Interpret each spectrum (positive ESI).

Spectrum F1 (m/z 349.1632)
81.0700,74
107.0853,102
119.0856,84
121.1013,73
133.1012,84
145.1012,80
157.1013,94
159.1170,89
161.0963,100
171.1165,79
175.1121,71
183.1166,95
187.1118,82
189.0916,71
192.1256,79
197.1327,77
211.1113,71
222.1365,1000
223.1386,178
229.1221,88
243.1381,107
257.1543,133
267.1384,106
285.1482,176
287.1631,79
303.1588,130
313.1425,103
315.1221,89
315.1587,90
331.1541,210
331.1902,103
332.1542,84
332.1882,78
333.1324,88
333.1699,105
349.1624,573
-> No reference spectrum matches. Formula: undetermined. Low-mass fragments fit 171.1165 C13H15+, 159.1170 C12H15+, 157.1013 C12H13+, 145.1012 C11H13+, 133.1012 C10H13+, 121.1013 C9H13+, 119.0856 C9H11+, 107.0853 C8H11+, 81.0700 C6H9+. It comes off at 374 s.

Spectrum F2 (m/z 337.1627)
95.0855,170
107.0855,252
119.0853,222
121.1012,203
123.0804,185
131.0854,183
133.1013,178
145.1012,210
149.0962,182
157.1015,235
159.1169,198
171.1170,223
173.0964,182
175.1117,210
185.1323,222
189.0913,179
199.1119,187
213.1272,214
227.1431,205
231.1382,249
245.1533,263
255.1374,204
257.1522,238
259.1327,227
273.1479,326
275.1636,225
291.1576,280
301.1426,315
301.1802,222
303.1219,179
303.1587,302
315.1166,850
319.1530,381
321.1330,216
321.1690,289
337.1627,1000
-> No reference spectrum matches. Formula: undetermined. Low-mass fragments fit 171.1170 C13H15+, 159.1169 C12H15+, 157.1015 C12H13+, 149.0962 C10H13O+, 145.1012 C11H13+, 133.1013 C10H13+, 131.0854 C10H11+, 121.1012 C9H13+, 119.0853 C9H11+, 107.0855 C8H11+, 95.0855 C7H11+. It comes off at 375 s.

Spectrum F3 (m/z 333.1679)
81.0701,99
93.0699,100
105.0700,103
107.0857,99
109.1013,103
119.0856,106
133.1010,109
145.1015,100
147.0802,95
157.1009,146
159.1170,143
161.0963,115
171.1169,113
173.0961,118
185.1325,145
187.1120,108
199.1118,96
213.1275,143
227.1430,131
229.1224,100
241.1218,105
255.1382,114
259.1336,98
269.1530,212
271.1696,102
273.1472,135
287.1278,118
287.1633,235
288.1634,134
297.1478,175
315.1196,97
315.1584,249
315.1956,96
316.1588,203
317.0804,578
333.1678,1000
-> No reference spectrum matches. Formula: undetermined. Low-mass fragments fit 171.1169 C13H15+, 159.1170 C12H15+, 157.1009 C12H13+, 145.1015 C11H13+, 133.1010 C10H13+, 119.0856 C9H11+, 109.1013 C8H13+, 107.0857 C8H11+, 105.0700 C8H9+, 93.0699 C7H9+, 81.0701 C6H9+. It comes off at 375 s.

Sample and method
Source given for the study: environmental samples
Mass spectrometer: Q Exactive
Preparation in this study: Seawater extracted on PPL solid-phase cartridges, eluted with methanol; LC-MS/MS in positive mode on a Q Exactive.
Material: seawater dissolved organic matter
Method: positive mode
Extract: PPL solid-phase extraction
Study: Marine DOM Hawaii K-Bay Survey
Keywords: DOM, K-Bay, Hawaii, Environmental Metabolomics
